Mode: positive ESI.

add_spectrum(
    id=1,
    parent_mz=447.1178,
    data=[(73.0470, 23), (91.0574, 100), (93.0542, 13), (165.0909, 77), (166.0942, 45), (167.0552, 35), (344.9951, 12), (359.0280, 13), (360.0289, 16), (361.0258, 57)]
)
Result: Low-mass fragments fit 93.0542 C3H9O3+. Tentative formulas, best first: C16H23N4O9S+ (score 0.22, explains 74%). Retention 484 s.

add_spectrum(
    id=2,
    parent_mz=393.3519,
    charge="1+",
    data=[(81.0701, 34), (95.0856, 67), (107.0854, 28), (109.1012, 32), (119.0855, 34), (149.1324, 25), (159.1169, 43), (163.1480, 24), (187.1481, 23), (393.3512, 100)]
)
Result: Ion formula probably C29H45+. Estimated probability 0.81. Retention 506 s.
Structure candidates for C29H44 [M+H]+, most likely first: 12% Cc1ccc2c(c1C)CCC1C2(C)CCC2C3(C)CCCC(C)(C)C3CCC12C; 88% none of these
Peak formulas, by exact mass: m/z 81.0701 C6H9+; m/z 95.0856 C7H11+; m/z 107.0854 C8H11+; m/z 109.1012 C8H13+; m/z 119.0855 C9H11+; m/z 149.1324 C11H17+; m/z 159.1169 C12H15+; m/z 163.1480 C12H19+; m/z 187.1481 C14H19+; m/z 393.3512 precursor

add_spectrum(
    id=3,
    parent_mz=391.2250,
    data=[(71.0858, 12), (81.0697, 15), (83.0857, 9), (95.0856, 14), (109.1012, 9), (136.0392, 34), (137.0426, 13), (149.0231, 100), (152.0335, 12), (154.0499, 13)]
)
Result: Low-mass fragments fit 154.0499 C7H8NO3+, 109.1012 C8H13+, 95.0856 C7H11+, 83.0857 C6H11+, 81.0697 C6H9+, 71.0858 C5H11+. Retention 490 s.

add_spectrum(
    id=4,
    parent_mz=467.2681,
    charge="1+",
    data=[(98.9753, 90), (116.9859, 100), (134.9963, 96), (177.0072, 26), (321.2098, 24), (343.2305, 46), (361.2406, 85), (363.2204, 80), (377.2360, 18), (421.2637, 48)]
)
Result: Precursor loses C6H10O4 to 321.2098. Retention 518 s.

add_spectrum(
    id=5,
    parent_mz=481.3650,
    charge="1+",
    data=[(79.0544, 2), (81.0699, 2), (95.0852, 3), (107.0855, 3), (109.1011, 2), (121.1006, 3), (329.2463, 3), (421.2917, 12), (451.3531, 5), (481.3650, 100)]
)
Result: Precursor loses CH2O to 451.3531. Low-mass fragments fit 109.1011 C8H13+, 107.0855 C8H11+, 95.0852 C7H11+, 81.0699 C6H9+, 79.0544 C6H7+. Retention 493 s.

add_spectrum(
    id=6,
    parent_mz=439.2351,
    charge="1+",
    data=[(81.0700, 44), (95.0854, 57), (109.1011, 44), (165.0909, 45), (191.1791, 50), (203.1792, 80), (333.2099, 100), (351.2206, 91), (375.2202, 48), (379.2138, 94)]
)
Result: Precursor loses C2H4O2 to 379.2138. Low-mass fragments fit 109.1011 C8H13+, 95.0854 C7H11+, 81.0700 C6H9+. Tentative formulas, best first: C23H36ClN2O4+ (score 0.27, explains 92%). Retention 517 s.

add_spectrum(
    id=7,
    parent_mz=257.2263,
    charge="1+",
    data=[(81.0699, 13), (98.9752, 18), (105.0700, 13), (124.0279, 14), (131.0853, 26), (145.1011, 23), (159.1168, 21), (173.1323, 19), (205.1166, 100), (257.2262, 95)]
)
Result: Composition C19H29+; not identified further. Estimated probability 0.99. Retention 490 s.
Structure candidates for C19H30O [M+H-H2O]+, most likely first: 14% nonadeca-4,8,10,13,16-pentaen-7-ol, CCC=CCC=CCC=CC=CC(O)CC=CCCC; 7% CCC=CCC(O)C=CC=CCC=CCC=CCCC (in silico); 79% none of these
Peak formulas, by exact mass: m/z 81.0699 C6H9+; m/z 105.0700 C8H9+; m/z 131.0853 C10H11+; m/z 145.1011 C11H13+; m/z 159.1168 C12H15+; m/z 173.1323 C13H17+; m/z 257.2262 precursor

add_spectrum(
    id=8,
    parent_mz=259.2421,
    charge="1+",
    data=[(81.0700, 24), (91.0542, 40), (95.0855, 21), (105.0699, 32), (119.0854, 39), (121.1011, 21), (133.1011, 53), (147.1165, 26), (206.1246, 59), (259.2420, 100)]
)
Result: Composition C19H31+; not identified further. Estimated probability 1.00. Retention 517 s.
Peak formulas, by exact mass: m/z 81.0700 C6H9+; m/z 91.0542 C7H7+; m/z 95.0855 C7H11+; m/z 105.0699 C8H9+; m/z 119.0854 C9H11+; m/z 147.1165 C11H15+; m/z 259.2420 precursor

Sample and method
The study covers: Homo sapiens, Solanum lycopersicum
Acquired on: Q Exactive
Method: C18-RTshift chromatography, positive mode, Q Exactive
Material: mixture of extracts
Group: mixture percent fecal 1_fecal 2_tomato_serum: 75_0_0_25
Extract: 70/30 methanol/water, SPE
Dataset: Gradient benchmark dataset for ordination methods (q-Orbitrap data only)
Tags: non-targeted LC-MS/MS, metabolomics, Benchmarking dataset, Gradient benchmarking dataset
